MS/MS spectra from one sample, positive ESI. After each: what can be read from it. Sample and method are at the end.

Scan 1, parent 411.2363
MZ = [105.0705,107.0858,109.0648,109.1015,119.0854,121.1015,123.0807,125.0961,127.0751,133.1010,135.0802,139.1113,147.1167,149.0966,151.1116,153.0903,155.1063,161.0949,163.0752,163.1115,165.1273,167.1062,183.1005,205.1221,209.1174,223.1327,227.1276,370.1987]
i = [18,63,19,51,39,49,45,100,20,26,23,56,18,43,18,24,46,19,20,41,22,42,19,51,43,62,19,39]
Small ions: 165.1273 C11H17O+, 151.1116 C10H15O+, 149.0966 C10H13O+, 147.1167 C11H15+, 133.1010 C10H13+, 125.0961 C8H13O+, 123.0807 C8H11O+, 119.0854 C9H11+, 109.1015 C8H13+, 109.0648 C7H9O+, 107.0858 C8H11+, 105.0705 C8H9+. Retention time: 4.1 min.

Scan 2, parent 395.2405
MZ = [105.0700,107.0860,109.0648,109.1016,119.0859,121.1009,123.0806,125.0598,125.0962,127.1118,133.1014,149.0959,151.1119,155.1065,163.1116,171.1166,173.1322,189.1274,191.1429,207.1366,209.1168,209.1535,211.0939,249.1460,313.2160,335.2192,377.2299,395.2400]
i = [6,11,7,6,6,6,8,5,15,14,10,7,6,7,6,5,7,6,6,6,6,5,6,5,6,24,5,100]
Small ions: 173.1322 C13H17+, 171.1166 C13H15+, 151.1119 C10H15O+, 133.1014 C10H13+, 127.1118 C8H15O+, 125.0962 C8H13O+, 125.0598 C7H9O2+, 123.0806 C8H11O+, 119.0859 C9H11+, 109.1016 C8H13+, 109.0648 C7H9O+, 107.0860 C8H11+, 105.0700 C8H9+. Retention time: 4.2 min.

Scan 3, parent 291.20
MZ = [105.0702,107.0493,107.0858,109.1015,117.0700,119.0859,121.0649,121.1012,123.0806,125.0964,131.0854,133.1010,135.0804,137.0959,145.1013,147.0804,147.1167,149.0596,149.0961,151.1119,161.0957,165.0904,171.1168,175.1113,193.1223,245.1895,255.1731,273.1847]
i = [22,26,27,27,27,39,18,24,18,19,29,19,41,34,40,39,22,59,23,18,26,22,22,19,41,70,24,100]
No annotation. Retention time: 4.3 min.

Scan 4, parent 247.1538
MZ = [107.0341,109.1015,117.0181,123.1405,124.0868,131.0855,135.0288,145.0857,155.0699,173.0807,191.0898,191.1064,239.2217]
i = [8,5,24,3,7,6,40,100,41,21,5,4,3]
Small ions: 124.0868 C6H10N3+. Retention time: 4.3 min.

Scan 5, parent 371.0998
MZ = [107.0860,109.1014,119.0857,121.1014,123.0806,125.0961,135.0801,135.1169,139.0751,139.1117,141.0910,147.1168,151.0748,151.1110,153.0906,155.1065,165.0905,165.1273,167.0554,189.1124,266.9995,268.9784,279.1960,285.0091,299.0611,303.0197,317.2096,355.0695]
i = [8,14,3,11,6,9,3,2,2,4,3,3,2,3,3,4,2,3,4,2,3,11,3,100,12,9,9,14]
Likely siloxane background ion. A better scan would help confirm this. Estimated probability 0.93. Retention time: 4.2 min.

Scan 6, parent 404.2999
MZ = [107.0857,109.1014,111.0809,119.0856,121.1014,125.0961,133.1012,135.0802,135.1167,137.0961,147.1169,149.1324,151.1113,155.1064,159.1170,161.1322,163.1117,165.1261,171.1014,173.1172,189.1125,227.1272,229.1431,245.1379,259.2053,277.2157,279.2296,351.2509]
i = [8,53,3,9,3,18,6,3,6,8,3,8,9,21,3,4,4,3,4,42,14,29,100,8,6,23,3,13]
Small ions: 173.1172 C9H17O3+, 149.1324 C11H17+, 137.0961 C9H13O+, 135.1167 C10H15+, 133.1012 C10H13+, 125.0961 C8H13O+, 119.0856 C9H11+, 109.1014 C8H13+, 107.0857 C8H11+. Retention time: 4.3 min.

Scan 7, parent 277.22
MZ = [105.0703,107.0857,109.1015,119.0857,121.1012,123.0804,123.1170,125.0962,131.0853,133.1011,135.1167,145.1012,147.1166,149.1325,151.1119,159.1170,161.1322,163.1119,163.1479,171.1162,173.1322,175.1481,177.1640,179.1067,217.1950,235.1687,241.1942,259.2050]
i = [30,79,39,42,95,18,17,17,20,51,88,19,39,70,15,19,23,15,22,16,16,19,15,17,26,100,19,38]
No confident match or formula. Retention time: 4.3 min.

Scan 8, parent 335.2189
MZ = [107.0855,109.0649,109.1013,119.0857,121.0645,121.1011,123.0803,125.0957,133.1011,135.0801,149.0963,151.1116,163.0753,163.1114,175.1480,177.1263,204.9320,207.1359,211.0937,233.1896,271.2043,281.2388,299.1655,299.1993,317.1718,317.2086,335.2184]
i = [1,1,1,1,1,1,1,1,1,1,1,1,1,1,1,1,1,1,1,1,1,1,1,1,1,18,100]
Small ions: 133.1011 C10H13+, 119.0857 C9H11+, 109.1013 C8H13+. Retention time: 4.3 min.

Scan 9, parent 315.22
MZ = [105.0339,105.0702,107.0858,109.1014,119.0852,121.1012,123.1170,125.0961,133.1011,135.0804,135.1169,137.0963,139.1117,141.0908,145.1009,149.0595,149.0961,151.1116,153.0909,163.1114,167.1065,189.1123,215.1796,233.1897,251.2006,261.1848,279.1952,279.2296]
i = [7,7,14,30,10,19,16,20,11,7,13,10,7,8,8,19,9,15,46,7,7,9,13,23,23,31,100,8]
Small ions: 139.1117 C9H15O+, 137.0963 C9H13O+, 135.1169 C10H15+, 125.0961 C8H13O+, 123.1170 C9H15+, 109.1014 C8H13+, 107.0858 C8H11+, 105.0702 C8H9+. Retention time: 4.2 min.

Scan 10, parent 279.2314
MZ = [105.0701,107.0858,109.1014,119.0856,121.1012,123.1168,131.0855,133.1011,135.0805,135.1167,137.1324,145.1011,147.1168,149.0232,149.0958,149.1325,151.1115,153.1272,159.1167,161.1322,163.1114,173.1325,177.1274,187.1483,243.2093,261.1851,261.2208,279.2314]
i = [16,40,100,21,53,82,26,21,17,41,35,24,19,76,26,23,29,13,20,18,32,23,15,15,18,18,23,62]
Small ions: 161.1322 C12H17+, 149.1325 C11H17+, 147.1168 C11H15+, 137.1324 C10H17+, 135.1167 C10H15+, 135.0805 C9H11O+, 133.1011 C10H13+, 123.1168 C9H15+, 119.0856 C9H11+, 109.1014 C8H13+, 107.0858 C8H11+, 105.0701 C8H9+. Retention time: 4.3 min.

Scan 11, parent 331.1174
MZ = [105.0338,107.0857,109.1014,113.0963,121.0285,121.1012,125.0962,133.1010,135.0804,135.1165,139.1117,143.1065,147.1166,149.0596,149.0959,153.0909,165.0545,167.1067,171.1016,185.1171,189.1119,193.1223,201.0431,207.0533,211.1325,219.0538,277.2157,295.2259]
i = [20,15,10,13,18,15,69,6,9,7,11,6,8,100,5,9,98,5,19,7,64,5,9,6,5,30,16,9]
Small ions: 147.1166 C11H15+, 135.1165 C10H15+, 135.0804 C9H11O+, 133.1010 C10H13+, 125.0962 C8H13O+, 113.0963 C7H13O+, 109.1014 C8H13+, 107.0857 C8H11+. Retention time: 4.3 min.

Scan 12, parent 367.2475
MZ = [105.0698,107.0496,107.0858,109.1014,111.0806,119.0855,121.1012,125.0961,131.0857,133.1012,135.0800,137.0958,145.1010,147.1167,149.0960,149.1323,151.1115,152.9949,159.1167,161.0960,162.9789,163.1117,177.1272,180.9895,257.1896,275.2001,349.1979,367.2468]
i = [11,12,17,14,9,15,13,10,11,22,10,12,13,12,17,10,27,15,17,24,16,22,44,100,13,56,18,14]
Small ions: 163.1117 C11H15O+, 159.1167 C12H15+, 149.1323 C11H17+, 149.0960 C10H13O+, 147.1167 C11H15+, 145.1010 C11H13+, 133.1012 C10H13+, 131.0857 C10H11+, 125.0961 C8H13O+, 119.0855 C9H11+, 111.0806 C7H11O+, 109.1014 C8H13+, 107.0858 C8H11+, 107.0496 C7H7O+, 105.0698 C8H9+. Retention time: 4.2 min.

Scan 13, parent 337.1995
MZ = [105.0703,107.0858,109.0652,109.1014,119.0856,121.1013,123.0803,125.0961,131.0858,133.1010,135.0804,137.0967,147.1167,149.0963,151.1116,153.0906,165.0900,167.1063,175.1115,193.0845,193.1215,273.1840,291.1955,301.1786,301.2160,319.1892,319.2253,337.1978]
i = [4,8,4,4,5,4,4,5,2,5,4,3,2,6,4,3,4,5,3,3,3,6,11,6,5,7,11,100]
Small ions: 149.0963 C10H13O+, 147.1167 C11H15+, 137.0967 C9H13O+, 135.0804 C9H11O+, 133.1010 C10H13+, 131.0858 C10H11+, 125.0961 C8H13O+, 119.0856 C9H11+, 109.1014 C8H13+, 109.0652 C7H9O+, 107.0858 C8H11+, 105.0703 C8H9+. Retention time: 4.1 min.

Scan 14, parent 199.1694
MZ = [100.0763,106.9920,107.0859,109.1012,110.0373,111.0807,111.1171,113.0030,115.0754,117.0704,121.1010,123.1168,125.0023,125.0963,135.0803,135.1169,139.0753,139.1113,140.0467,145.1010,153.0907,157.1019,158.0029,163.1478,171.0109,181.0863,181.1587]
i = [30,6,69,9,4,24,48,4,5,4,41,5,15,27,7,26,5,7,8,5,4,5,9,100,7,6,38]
Small ions: 125.0963 C8H13O+, 123.1168 C9H15+, 111.1171 C8H15+, 111.0807 C7H11O+, 109.1012 C8H13+. Retention time: 4.1 min.

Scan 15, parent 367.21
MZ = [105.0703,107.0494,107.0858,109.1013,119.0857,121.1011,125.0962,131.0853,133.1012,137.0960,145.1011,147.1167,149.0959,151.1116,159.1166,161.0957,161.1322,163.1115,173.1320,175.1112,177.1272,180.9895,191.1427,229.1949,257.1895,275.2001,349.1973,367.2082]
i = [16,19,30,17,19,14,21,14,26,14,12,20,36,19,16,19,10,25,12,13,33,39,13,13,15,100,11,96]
Small ions: 173.1320 C13H17+, 161.1322 C12H17+, 159.1166 C12H15+, 147.1167 C11H15+, 145.1011 C11H13+, 133.1012 C10H13+, 131.0853 C10H11+, 125.0962 C8H13O+, 119.0857 C9H11+, 109.1013 C8H13+, 107.0858 C8H11+, 107.0494 C7H7O+, 105.0703 C8H9+. Retention time: 4.2 min.

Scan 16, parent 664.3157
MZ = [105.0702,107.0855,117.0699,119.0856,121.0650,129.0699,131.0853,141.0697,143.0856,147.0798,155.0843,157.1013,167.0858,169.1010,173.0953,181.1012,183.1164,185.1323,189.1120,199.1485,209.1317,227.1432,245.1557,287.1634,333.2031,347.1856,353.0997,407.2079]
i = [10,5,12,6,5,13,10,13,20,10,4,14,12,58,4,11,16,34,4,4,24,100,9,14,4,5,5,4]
Small ions: 169.1010 C13H13+, 157.1013 C12H13+, 143.0856 C11H11+, 141.0697 C11H9+, 131.0853 C10H11+, 129.0699 C10H9+, 119.0856 C9H11+, 117.0699 C9H9+, 107.0855 C8H11+, 105.0702 C8H9+. Retention time: 4.2 min.

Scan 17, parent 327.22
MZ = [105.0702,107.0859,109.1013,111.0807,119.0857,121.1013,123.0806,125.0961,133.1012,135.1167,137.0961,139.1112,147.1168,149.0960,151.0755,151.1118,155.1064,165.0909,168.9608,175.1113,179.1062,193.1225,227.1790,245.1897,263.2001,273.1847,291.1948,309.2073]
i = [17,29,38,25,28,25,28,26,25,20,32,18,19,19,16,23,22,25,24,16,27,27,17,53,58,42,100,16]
Small ions: 151.1118 C10H15O+, 149.0960 C10H13O+, 147.1168 C11H15+, 137.0961 C9H13O+, 135.1167 C10H15+, 133.1012 C10H13+, 125.0961 C8H13O+, 123.0806 C8H11O+, 119.0857 C9H11+, 111.0807 C7H11O+, 109.1013 C8H13+, 107.0859 C8H11+, 105.0702 C8H9+. Retention time: 4.3 min.

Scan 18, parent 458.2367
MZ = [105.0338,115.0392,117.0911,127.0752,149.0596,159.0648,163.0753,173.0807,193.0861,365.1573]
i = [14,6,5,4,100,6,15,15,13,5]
Small ions: 115.0392 C5H7O3+. Retention time: 4.2 min.

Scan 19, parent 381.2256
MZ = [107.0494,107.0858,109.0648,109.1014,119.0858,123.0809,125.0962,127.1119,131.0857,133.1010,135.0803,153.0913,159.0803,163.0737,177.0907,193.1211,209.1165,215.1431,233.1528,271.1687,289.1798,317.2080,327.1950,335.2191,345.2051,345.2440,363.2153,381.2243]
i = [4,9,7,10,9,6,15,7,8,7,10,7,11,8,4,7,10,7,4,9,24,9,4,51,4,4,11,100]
Small ions: 133.1010 C10H13+, 131.0857 C10H11+, 127.1119 C8H15O+, 125.0962 C8H13O+, 123.0809 C8H11O+, 119.0858 C9H11+, 109.1014 C8H13+, 109.0648 C7H9O+, 107.0858 C8H11+, 107.0494 C7H7O+. Retention time: 4.1 min.

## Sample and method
MS platform: qExactive
Method: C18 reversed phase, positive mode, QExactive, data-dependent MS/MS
Run type: blank
Title: Fermentation Festival Samples GNPS
MassIVE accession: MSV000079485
